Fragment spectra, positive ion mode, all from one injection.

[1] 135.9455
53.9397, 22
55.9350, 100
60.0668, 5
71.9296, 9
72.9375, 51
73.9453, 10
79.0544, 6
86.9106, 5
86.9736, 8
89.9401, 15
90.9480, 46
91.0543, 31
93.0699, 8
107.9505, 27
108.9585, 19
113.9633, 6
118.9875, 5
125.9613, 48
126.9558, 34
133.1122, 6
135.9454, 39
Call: Likely inorganic or metal-containing ion. RT = 104 s

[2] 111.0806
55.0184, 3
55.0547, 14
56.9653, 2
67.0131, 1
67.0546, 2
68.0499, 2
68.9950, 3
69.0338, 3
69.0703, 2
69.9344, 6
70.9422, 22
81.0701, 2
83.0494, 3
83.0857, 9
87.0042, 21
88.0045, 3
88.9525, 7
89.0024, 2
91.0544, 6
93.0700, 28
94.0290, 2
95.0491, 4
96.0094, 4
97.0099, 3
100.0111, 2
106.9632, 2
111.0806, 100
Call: Ion formula C7H11O+; adduct and structure open. RT = 120 s

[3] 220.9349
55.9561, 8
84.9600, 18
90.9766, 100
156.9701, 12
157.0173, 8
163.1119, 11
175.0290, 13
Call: Likely inorganic or metal-containing ion. RT = 133 s

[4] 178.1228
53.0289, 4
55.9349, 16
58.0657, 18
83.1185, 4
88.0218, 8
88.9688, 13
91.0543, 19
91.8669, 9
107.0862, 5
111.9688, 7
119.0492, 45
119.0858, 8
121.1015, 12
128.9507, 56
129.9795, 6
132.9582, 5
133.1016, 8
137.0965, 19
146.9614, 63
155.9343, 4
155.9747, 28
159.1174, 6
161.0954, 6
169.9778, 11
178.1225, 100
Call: Ion formula C11H16NO+; adduct and structure open. RT = 134 s

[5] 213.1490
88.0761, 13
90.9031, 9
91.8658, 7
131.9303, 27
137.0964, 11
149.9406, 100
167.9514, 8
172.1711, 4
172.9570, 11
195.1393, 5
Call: Likely inorganic or metal-containing ion. RT = 134 s

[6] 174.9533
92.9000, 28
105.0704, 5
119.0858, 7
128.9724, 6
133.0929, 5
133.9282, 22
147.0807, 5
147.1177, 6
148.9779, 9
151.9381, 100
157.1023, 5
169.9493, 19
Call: Likely inorganic or metal-containing ion. RT = 137 s

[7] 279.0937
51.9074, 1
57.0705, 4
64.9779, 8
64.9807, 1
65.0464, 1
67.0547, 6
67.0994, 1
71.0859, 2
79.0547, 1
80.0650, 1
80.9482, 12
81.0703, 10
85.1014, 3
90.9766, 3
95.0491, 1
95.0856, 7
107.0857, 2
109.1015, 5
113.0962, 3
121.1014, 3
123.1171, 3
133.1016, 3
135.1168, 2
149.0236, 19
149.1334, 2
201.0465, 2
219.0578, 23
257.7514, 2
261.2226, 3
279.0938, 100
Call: Ion formula probably C18H16OP+. A better scan would help confirm this. RT = 139 s

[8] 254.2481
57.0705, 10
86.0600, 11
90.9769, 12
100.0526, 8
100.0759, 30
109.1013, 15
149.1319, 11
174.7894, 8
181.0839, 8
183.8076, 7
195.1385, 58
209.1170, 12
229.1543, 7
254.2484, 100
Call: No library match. No formula scored well. By mass alone: 109.1013 C8H13+, 100.0759 C5H10NO+, 86.0600 C4H8NO+, 57.0705 C4H9+. RT = 142 s

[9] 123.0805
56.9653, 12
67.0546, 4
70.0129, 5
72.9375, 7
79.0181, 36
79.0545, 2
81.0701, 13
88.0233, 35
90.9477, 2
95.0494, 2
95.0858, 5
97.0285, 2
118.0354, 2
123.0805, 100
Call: Ion C8H11O+, likely [M+H]+ of C8H10O; structure open. RT = 144 s

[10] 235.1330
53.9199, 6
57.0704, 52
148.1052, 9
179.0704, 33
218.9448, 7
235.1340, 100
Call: Ion C14H19O3+, likely [M+H]+ of C14H18O3; structure open. RT = 146 s.
Peak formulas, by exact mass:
- 57.0704: C4H9+
- 179.0704: C10H11O3+
- 235.1340: precursor

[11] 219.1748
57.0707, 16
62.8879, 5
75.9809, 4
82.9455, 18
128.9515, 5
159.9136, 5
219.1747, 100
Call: Ion formula probably C15H23O+. RT = 155 s

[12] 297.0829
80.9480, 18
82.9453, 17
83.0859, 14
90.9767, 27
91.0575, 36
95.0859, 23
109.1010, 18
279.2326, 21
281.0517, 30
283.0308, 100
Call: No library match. No formula scored well. By mass alone: 95.0859 C7H11+, 83.0859 C6H11+. RT = 156 s

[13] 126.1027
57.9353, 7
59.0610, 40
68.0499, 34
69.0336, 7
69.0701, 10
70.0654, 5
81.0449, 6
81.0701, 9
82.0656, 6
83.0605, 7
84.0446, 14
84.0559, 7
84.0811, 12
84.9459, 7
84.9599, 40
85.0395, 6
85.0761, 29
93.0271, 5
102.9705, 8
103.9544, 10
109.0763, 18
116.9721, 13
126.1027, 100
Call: Ion formula C6H12N3+; adduct and structure open. RT = 160 s.
Peak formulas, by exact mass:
- 59.0610: C2H7N2+
- 68.0499: C4H6N+
- 69.0701: C5H9+
- 70.0654: C4H8N+
- 81.0449: C4H5N2+
- 82.0656: C5H8N+
- 83.0605: C4H7N2+
- 84.0559: C3H6N3+
- 84.0811: C5H10N+
- 85.0761: C4H9N2+
- 109.0763: C6H9N2+
- 126.1027: precursor

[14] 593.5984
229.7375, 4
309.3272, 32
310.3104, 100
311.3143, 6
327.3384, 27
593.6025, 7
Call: [M+H]+ of C38H76N2O2; a weak lead is CCCCCCCCCCCCCCCCCC(=O)NCCNC(=O)CCCCCCCCCCCCCCCCC or something close to it. Class: Fatty Acyls. RT = 166 s.
Peak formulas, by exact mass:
- 309.3272: C20H41N2+
- 310.3104: C20H40NO+
- 327.3384: C20H43N2O+
- 593.6025: precursor
Candidates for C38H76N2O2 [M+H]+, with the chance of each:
- CCCCCCCCCCCCCCCCCC(=O)NCCNC(=O)CCCCCCCCCCCCCCCCC 44%
- something else 56%

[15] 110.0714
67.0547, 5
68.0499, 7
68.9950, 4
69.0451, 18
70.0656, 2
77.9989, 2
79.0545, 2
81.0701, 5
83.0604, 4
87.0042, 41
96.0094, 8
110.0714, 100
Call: Ion formula C5H8N3+; adduct and structure open. RT = 168 s

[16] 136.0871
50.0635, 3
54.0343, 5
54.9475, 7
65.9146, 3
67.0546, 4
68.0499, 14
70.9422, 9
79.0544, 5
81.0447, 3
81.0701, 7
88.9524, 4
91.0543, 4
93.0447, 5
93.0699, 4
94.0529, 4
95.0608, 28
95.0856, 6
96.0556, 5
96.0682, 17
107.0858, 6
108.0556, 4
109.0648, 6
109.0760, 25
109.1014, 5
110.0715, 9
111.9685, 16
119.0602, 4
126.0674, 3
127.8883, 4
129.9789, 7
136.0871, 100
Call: Ion formula C7H10N3+; adduct and structure open. A better scan would help confirm this. RT = 168 s.
Peak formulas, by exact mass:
- 54.0343: C3H4N+
- 67.0546: C5H7+
- 68.0499: C4H6N+
- 79.0544: C6H7+
- 81.0447: C4H5N2+
- 81.0701: C6H9+
- 93.0447: C5H5N2+
- 94.0529: C5H6N2+•
- 95.0608: C5H7N2+
- 96.0556: C4H6N3+
- 108.0556: C5H6N3+
- 109.0760: C6H9N2+
- 110.0715: C5H8N3+
- 119.0602: C7H7N2+
- 136.0871: precursor

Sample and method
Mass spectrometer: Q Exactive
Study design: Cheese-associated bacterial cultures were grown under different levels of iron limitation, with and without added iron, and extracted with methanol to look for siderophores. Cultures of two isolates and a CCA medium series are compared across dilution levels of the medium.
Sample: run type: blank
Study: Cheese culture extracts 20190516
Tags: cheese, bacteria, siderophore
